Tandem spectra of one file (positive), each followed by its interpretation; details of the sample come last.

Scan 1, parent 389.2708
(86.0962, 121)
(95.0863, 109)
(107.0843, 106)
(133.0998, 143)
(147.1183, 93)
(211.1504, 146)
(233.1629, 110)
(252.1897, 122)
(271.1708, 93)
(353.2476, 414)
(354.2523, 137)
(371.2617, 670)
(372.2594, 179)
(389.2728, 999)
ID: Precursor loses H2O to 371.2617, 2 H2O to 353.2476. Small ions: 86.0962 C5H12N+. Commonly read as 86.0962 (leucine or isoleucine immonium), though other structures fit. Retention time: 230 s.

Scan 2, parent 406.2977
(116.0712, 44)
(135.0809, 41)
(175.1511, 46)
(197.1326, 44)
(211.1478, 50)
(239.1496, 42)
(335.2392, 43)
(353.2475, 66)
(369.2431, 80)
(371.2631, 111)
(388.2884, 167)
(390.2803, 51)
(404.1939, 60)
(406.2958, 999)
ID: Best ion formula, uncertain: C24H40NO4+. Confidence 0.86. Retention time: 237 s.
Structure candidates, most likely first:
3,12-Diketocholanic acid, CC(CCC(=O)O)C1CCC2C3CCC4CC(=O)CCC4(C)C3CC(=O)C12C as [M+NH4]+, p=0.13
3,7-Diketocholanic acid, CC(CCC(=O)O)C1CCC2C3C(=O)CC4CC(=O)CCC4(C)C3CCC12C as [M+NH4]+, p=0.07
CC(CCC(=O)O)C1CCC2C3C(O)CC4CC(N)CCC4(C)C3CC(=O)C12C as [M+H]+, p=0.05
something else, p=0.75
Peak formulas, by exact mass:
116.0712 C5H10NO2+
135.0809 C9H11O+
175.1511 C13H19+
197.1326 C15H17+
211.1478 C16H19+ loss of C8H21NO4
335.2392 C24H31O+ loss of H9NO3
353.2475 C24H33O2+ loss of 2 H2O + NH3
371.2631 C24H35O3+ loss of H2O + NH3
388.2884 C24H38NO3+ loss of H2O
406.2958 C24H40NO4+ precursor

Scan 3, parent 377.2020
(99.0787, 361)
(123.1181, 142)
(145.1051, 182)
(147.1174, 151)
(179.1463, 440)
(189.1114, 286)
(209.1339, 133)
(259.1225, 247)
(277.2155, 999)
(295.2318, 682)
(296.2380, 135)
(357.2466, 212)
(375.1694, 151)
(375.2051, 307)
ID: Small ions: 123.1181 C9H15+. Retention time: 239 s.

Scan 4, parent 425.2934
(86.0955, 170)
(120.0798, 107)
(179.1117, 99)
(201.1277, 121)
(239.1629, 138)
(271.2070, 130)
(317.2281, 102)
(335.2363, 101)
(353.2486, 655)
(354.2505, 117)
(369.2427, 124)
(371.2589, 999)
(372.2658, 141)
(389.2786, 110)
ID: Small ions: 86.0955 C5H12N+. Commonly read as 86.0955 (leucine or isoleucine immonium), though other structures fit. Retention time: 224 s.

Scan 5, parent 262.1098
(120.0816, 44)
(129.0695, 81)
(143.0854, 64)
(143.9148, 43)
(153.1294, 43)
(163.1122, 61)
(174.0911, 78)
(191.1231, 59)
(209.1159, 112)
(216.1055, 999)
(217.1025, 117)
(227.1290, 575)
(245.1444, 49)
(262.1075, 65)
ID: Best ion formula, uncertain: C14H16NO4+. This scan alone may not settle the call. Confidence 0.84. Retention time: 215 s.
Peak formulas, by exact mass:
120.0816 C8H10N+ loss of C6H6O4
129.0695 C10H9+ loss of C4H7NO4
143.0854 C11H11+ loss of C3H5NO4
163.1122 C11H15O+ loss of C3HNO3
174.0911 C11H12NO+ loss of C3H4O3
216.1055 C13H14NO2+ loss of CH2O2
262.1075 C14H16NO4+ precursor

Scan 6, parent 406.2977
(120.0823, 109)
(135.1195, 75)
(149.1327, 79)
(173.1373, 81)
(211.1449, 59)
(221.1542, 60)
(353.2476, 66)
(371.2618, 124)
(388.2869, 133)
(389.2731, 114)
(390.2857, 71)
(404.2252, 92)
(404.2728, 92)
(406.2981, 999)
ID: Best ion formula, uncertain: C24H40NO4+. Retention time: 238 s.

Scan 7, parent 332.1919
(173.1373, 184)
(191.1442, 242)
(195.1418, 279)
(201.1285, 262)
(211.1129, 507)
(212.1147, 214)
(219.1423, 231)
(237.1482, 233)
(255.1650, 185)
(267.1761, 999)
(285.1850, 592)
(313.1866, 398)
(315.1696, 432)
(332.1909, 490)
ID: Best ion formula, uncertain: C20H27O4+. What was isolated is the M+1 isotope of that ion. Confidence 0.58. Retention time: 244 s.

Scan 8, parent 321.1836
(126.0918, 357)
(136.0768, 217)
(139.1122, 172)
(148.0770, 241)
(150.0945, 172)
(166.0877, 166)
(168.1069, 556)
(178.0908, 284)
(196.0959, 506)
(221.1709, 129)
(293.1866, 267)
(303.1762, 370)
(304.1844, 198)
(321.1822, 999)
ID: Ion formula C17H25N2O4+; adduct and structure open. This scan alone may not settle the call. Retention time: 230 s.

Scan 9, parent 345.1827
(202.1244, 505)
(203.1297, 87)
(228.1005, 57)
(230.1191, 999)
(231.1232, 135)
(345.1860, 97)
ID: C19H25N2O4+; most likely C19H24N2O4 as [M+H]+. No structure assigned. Confidence 0.73. Retention time: 234 s.
Structure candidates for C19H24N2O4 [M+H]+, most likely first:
CC(C)C(NC(=O)C=Cc1ccccc1)C(=O)N1CCCC1C(=O)O, p=0.16
O=C(O)C1CCCN1C(=O)C1CCCN1C(=O)CCc1ccccc1 (in silico), p=0.07
something else, p=0.77
Peak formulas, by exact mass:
202.1244 C13H16NO+ loss of C6H9NO3
228.1005 C14H14NO2+ loss of C5H11NO2
230.1191 C14H16NO2+ loss of C5H9NO2
345.1860 C19H25N2O4+ precursor

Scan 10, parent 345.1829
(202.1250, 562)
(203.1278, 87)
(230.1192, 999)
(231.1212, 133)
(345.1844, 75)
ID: C19H25N2O4+; most likely C19H24N2O4 as [M+H]+. No structure assigned. Confidence 0.73. Retention time: 233 s.
Structure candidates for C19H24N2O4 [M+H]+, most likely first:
CC(C)C(NC(=O)C=Cc1ccccc1)C(=O)N1CCCC1C(=O)O, p=0.16
O=C(O)C1CCCN1C(=O)C1CCCN1C(=O)CCc1ccccc1 (in silico), p=0.07
something else, p=0.77
Peak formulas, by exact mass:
202.1250 C13H16NO+ loss of C6H9NO3
230.1192 C14H16NO2+ loss of C5H9NO2
345.1844 C19H25N2O4+ precursor

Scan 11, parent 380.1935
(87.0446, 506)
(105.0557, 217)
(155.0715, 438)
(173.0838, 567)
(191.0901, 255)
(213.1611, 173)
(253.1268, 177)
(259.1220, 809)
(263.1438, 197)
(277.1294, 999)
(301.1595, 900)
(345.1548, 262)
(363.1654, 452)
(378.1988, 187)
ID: Best ion formula, uncertain: C16H30NO9+. This scan alone may not settle the call. Confidence 0.73. Retention time: 233 s.
Structure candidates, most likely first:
CC(O)CC(=O)OC(C)CC(=O)OC(C)CC(=O)OC(C)CC(=O)O as [M+NH4]+, p=0.24
COC(=O)CCOCC(N)(COCCC(=O)OC)COCCC(=O)OC as [M+H]+, p=0.08
something else, p=0.68
Peak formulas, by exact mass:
87.0446 C4H7O2+
105.0557 C4H9O3+
155.0715 C8H11O3+
253.1268 C10H21O7+ loss of C6H9NO2
277.1294 C12H21O7+ loss of C4H9NO2
345.1548 C16H25O8+ loss of H2O + NH3
363.1654 C16H27O9+ loss of NH3

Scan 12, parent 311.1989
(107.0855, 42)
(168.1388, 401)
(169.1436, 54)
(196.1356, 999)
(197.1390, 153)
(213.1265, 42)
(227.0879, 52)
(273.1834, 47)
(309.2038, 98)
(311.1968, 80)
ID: C16H27N2O4+; most likely C16H26N2O4 as [M+H]+. No structure assigned. Likely class: Carboxylic acids and derivatives. Confidence 0.79. Retention time: 216 s.
Structure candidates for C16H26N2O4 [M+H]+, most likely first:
CC(C)(C)CC(=O)N1CCCC1C(=O)N1CCC(C(=O)O)C1, p=0.13
CCCCCC(=O)N1CCCC1C(=O)N1CCCC1C(=O)O (in silico), p=0.06
something else, p=0.81
Peak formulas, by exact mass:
107.0855 C8H11+
168.1388 C10H18NO+ loss of C6H9NO3
196.1356 C11H18NO2+ loss of C5H9NO2
273.1834 C13H25N2O4+ loss of C3H2
311.1968 C16H27N2O4+ precursor

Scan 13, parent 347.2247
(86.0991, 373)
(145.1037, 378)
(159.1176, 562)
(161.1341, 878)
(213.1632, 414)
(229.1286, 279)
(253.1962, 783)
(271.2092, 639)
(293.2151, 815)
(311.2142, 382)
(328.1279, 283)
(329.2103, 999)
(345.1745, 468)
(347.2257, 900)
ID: Best ion formula, uncertain: C21H31O4+. Confidence 0.61. Retention time: 224 s.
Peak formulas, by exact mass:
145.1037 C11H13+
159.1176 C12H15+ loss of C9H16O4
161.1341 C12H17+ loss of C9H14O4
213.1632 C16H21+ loss of C5H10O4
253.1962 C19H25+ loss of C2H6O4
271.2092 C19H27O+ loss of C2H4O3
293.2151 C18H29O3+ loss of C3H2O
329.2103 C21H29O3+ loss of H2O
347.2257 C21H31O4+ precursor

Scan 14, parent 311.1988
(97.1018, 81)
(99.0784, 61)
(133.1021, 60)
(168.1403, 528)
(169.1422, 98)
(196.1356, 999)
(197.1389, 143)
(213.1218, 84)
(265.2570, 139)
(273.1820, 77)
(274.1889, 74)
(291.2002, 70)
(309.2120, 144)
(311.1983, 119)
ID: C16H27N2O4+; most likely C16H26N2O4 as [M+H]+. No structure assigned. Confidence 0.74. Retention time: 217 s.
Structure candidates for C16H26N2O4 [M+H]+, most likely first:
CC(C)(C)CC(=O)N1CCCC1C(=O)N1CCC(C(=O)O)C1, p=0.13
CCCCCC(=O)N1CCCC1C(=O)N1CCCC1C(=O)O (in silico), p=0.06
something else, p=0.81
Peak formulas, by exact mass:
97.1018 C7H13+
133.1021 C10H13+ loss of C6H14N2O4
168.1403 C10H18NO+ loss of C6H9NO3
196.1356 C11H18NO2+ loss of C5H9NO2
273.1820 C13H25N2O4+ loss of C3H2
311.1983 C16H27N2O4+ precursor

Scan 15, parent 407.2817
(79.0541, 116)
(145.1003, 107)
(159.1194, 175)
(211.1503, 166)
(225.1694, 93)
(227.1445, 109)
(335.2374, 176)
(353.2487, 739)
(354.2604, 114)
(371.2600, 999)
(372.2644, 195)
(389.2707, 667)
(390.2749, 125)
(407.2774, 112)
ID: [M+H]+ of C24H38O5; a weak lead is 3-Dehydrocholic acid, CC(CCC(=O)O)C1CCC2C3C(O)CC4CC(=O)CCC4(C)C3CC(O)C12C or something close to it. Confidence 0.51. Retention time: 229 s.
Structure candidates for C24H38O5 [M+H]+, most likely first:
3-Dehydrocholic acid, CC(CCC(=O)O)C1CCC2C3C(O)CC4CC(=O)CCC4(C)C3CC(O)C12C, p=0.24
something else, p=0.76
Peak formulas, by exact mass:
79.0541 C6H7+
145.1003 C11H13+
159.1194 C12H15+
211.1503 C16H19+ loss of C8H20O5
335.2374 C24H31O+ loss of H8O4
353.2487 C24H33O2+ loss of 3 H2O
371.2600 C24H35O3+ loss of 2 H2O
389.2707 C24H37O4+ loss of H2O
407.2774 C24H39O5+ precursor

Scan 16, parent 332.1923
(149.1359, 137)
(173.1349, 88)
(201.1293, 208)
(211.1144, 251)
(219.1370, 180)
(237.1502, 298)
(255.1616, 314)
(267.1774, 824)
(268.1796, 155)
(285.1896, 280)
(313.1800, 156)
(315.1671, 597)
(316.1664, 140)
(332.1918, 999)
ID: Best ion formula, uncertain: C20H27O4+. What was isolated is the M+1 isotope of that ion. Confidence 0.81. Retention time: 243 s.

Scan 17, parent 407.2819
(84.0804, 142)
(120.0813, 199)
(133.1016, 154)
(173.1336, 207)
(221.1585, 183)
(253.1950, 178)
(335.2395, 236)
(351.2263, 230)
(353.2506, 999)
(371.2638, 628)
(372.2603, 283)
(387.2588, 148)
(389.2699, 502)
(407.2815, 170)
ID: Precursor loses H2O to 389.2699, 2 H2O to 371.2638, 3 H2O to 353.2506. Small ions: 84.0804 C5H10N+. Retention time: 224 s.

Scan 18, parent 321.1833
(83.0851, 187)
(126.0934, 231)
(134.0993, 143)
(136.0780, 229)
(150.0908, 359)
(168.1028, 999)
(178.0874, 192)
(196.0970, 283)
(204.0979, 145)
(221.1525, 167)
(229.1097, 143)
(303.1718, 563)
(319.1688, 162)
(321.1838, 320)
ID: C17H25N2O4+; most likely C17H24N2O4 as [M+H]+. No structure assigned. This scan alone may not settle the call. Confidence 0.77. Retention time: 231 s.
Peak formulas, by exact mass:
83.0851 C6H11+
126.0934 C7H12NO+ loss of C10H13NO3
136.0780 C8H10NO+ loss of C9H15NO3
150.0908 C9H12NO+ loss of C8H13NO3
168.1028 C9H14NO2+ loss of C8H11NO2
178.0874 C10H12NO2+ loss of C7H13NO2
196.0970 C10H14NO3+ loss of C7H11NO
303.1718 C17H23N2O3+ loss of H2O
321.1838 C17H25N2O4+ precursor

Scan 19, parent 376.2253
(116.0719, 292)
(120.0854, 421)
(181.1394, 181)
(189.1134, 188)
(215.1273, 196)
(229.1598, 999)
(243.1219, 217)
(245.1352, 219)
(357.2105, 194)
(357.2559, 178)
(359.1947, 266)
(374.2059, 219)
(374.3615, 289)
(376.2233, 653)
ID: C20H30N3O4+; most likely C20H29N3O4 as [M+H]+. No structure assigned. This scan alone may not settle the call. Confidence 0.77. Retention time: 219 s.
Structure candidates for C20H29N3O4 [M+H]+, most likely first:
Phe-Pro-Ile, CCC(C)C(NC(=O)C1CCCN1C(=O)C(N)Cc1ccccc1)C(=O)O, p=0.28
CC(C)C(NC(=O)C1CCN(C(=O)C(N)Cc2ccccc2)CC1)C(=O)O, p=0.05
something else, p=0.67
Peak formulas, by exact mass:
116.0719 C5H10NO2+
189.1134 C9H17O4+ loss of C11H13N3
229.1598 C16H21O+ loss of C4H9N3O3
245.1352 C19H17+ loss of CH13N3O4
359.1947 C20H27N2O4+ loss of NH3
376.2233 C20H30N3O4+ precursor

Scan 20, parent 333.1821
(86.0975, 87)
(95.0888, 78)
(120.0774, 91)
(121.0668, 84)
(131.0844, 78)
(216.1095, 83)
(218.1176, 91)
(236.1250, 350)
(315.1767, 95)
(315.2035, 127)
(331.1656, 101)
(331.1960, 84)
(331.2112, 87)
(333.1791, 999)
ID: Best ion formula, uncertain: C16H26N2NaO4+. This scan alone may not settle the call. Confidence 0.77. Retention time: 220 s.
Peak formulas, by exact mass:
86.0975 C5H12N+
120.0774 C6H11NNa+
121.0668 C8H9O+
236.1250 C11H19NNaO3+ loss of C5H7NO
333.1791 C16H26N2NaO4+ precursor

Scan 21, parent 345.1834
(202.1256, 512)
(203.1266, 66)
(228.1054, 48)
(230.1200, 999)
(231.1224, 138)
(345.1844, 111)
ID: C19H25N2O4+; most likely C19H24N2O4 as [M+H]+. No structure assigned. Confidence 0.72. Retention time: 232 s.
Structure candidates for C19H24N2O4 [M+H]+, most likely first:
CC(C)C(NC(=O)C=Cc1ccccc1)C(=O)N1CCCC1C(=O)O, p=0.16
O=C(O)C1CCCN1C(=O)C1CCCN1C(=O)CCc1ccccc1 (in silico), p=0.07
something else, p=0.77
Peak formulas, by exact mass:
202.1256 C13H16NO+ loss of C6H9NO3
228.1054 C14H14NO2+ loss of C5H11NO2
230.1200 C14H16NO2+ loss of C5H9NO2
345.1844 C19H25N2O4+ precursor

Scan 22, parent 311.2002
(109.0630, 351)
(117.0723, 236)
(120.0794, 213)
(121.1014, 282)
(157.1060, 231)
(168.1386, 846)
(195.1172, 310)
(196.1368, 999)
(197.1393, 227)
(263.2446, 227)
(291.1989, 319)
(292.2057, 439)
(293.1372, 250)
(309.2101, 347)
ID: Best ion formula, uncertain: C16H27N2O4+. This scan alone may not settle the call. Retention time: 224 s.

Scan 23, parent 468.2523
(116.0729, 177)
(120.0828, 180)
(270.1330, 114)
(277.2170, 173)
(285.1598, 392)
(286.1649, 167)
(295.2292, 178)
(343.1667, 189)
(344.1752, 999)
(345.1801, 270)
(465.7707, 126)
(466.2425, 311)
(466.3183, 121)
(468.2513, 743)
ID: Small ions: 116.0729 C5H10NO2+. Retention time: 227 s.

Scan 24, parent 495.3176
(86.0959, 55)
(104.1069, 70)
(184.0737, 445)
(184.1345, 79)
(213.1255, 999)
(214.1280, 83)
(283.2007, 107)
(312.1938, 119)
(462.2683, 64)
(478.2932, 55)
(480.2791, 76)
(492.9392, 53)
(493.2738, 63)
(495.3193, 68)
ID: Small ions: 104.1069 C5H14NO+, 86.0959 C5H12N+. Retention time: 243 s.

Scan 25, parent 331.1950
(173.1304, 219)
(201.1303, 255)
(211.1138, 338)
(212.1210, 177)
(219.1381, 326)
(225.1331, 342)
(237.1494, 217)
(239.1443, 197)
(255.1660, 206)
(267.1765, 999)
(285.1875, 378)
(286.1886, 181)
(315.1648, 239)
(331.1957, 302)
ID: C20H27O4+; most likely C20H26O4 as [M+H]+. No structure assigned. This scan alone may not settle the call. Confidence 0.71. Retention time: 241 s.
Peak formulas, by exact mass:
201.1303 C14H17O+ loss of C6H10O3
211.1138 C15H15O+ loss of C5H12O3
219.1381 C14H19O2+ loss of C6H8O2
237.1494 C14H21O3+ loss of C6H6O
239.1443 C17H19O+ loss of C3H8O3
267.1765 C19H23O+ loss of CH2O2 + H2O
285.1875 C19H25O2+ loss of CH2O2

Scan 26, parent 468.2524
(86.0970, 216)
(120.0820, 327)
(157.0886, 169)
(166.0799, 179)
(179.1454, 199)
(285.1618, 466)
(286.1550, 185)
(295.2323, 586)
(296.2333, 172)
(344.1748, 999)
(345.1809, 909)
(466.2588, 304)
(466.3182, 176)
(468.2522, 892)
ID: Small ions: 86.0970 C5H12N+. Commonly read as 86.0970 (leucine or isoleucine immonium), though other structures fit. Tentative formulas, best first: C26H34N3O5+ (score 0.09, explains 83%). Retention time: 228 s.

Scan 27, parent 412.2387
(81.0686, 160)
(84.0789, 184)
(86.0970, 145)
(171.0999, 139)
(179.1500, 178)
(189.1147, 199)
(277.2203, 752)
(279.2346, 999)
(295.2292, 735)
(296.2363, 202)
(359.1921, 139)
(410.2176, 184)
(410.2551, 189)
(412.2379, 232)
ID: Small ions: 86.0970 C5H12N+. Retention time: 237 s.

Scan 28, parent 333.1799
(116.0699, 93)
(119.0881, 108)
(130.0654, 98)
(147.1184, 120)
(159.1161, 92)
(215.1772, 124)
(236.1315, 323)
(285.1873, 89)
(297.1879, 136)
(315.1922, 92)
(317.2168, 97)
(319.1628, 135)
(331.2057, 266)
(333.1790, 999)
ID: Best ion formula, uncertain: C16H26N2NaO4+. This scan alone may not settle the call. Retention time: 216 s.

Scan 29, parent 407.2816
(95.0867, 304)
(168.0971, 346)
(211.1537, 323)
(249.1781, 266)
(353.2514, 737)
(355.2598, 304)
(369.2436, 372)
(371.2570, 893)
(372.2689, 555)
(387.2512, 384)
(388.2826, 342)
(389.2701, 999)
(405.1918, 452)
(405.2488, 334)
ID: Best ion formula, uncertain: C24H39O5+. Retention time: 242 s.

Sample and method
Source: Mus musculus
Instrument: maXis
Preparation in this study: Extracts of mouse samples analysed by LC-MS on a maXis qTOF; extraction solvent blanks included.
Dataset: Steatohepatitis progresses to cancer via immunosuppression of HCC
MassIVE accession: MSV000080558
